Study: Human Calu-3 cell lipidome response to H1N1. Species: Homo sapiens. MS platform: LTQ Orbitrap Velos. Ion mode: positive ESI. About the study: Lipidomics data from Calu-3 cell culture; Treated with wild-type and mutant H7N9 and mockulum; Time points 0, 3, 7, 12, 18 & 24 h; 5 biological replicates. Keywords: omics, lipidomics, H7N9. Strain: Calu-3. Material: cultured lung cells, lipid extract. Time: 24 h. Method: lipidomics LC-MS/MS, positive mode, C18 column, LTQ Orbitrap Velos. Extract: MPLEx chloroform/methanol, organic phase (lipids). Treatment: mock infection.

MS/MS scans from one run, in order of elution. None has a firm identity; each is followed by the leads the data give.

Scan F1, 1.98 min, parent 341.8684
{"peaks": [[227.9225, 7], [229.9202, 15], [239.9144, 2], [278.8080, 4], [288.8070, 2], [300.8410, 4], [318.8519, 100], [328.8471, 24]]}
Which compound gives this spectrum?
Reads as inorganic or metal-containing ion.

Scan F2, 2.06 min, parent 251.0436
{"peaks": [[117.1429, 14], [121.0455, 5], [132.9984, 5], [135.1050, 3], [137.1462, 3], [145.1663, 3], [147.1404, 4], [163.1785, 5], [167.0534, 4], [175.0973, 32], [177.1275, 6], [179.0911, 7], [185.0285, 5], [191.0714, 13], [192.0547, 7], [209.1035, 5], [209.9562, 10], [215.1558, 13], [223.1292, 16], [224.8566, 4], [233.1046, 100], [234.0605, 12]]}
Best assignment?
Reads as inorganic or metal-containing ion. This scan alone may not settle the call.

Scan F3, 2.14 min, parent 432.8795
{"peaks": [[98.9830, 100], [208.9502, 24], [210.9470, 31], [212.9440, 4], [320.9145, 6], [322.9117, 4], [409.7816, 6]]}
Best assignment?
Reads as inorganic or metal-containing ion.

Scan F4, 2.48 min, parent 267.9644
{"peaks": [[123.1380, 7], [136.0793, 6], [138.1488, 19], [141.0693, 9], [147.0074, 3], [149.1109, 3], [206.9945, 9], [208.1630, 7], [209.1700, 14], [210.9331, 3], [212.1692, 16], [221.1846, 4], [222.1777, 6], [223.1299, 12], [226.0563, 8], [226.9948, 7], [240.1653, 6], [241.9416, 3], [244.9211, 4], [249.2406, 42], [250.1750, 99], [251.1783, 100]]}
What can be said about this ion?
Reads as inorganic or metal-containing ion. This scan alone may not settle the call.

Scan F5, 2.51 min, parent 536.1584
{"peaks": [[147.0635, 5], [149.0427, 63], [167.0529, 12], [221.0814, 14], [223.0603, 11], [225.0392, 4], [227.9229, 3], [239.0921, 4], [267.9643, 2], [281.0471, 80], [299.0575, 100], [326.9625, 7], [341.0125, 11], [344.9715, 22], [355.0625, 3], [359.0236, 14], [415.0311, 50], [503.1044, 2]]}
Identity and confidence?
Reads as siloxane background ion.

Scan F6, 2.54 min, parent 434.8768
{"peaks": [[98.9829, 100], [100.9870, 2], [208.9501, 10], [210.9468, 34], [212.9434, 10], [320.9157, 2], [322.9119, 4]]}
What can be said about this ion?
Reads as inorganic or metal-containing ion.

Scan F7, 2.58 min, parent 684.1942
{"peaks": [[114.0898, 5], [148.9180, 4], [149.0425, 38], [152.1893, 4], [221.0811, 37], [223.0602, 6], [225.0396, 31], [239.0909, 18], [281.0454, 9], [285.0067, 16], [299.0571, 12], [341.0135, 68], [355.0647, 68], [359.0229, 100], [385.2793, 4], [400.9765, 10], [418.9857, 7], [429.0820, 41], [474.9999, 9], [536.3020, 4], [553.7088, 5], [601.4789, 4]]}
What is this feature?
Reads as siloxane background ion.

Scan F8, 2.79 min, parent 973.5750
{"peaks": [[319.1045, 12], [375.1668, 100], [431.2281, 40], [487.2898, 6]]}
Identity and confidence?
Tentative composition C54H82N2NaO12+. This scan alone may not settle the call.

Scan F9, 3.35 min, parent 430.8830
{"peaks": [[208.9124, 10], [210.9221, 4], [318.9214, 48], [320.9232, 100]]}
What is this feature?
Reads as inorganic or metal-containing ion.

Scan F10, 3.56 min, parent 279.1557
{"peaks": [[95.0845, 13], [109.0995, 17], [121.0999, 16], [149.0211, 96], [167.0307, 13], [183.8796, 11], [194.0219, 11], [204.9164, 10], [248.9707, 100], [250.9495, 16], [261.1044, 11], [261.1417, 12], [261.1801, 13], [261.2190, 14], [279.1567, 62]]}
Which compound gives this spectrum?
Tentative composition C14H24NaO4+.

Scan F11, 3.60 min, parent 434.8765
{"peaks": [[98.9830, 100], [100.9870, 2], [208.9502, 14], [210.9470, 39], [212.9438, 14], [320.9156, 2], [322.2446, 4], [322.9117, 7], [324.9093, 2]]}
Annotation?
Reads as inorganic or metal-containing ion.

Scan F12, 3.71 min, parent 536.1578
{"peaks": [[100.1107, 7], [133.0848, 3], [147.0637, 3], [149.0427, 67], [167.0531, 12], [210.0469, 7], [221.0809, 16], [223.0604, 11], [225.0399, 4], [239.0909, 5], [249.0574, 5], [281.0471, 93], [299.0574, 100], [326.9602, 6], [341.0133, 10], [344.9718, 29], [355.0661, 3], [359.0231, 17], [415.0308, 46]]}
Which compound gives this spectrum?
Reads as siloxane background ion.

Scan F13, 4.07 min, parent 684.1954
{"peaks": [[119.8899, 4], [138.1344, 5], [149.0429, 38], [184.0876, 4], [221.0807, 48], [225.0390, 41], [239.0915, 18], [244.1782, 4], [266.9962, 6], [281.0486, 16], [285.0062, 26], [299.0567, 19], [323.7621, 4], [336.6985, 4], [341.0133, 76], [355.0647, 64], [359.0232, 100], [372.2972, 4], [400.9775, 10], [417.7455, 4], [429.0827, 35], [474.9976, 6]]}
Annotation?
Reads as siloxane background ion.

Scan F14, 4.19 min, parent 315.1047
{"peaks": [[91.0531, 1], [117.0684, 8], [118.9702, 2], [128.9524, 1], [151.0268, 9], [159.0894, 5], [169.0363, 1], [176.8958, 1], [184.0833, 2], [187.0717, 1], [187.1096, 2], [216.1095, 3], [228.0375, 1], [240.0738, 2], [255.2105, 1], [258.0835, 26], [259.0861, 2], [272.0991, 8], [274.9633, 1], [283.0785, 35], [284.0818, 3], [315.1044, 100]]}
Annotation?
Precursor loses CH4O to 283.0785, HNCO to 272.0991. Formula: undetermined. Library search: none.

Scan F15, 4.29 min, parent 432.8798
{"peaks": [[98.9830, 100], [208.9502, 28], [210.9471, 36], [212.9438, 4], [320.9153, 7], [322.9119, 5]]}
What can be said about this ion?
Reads as inorganic or metal-containing ion.
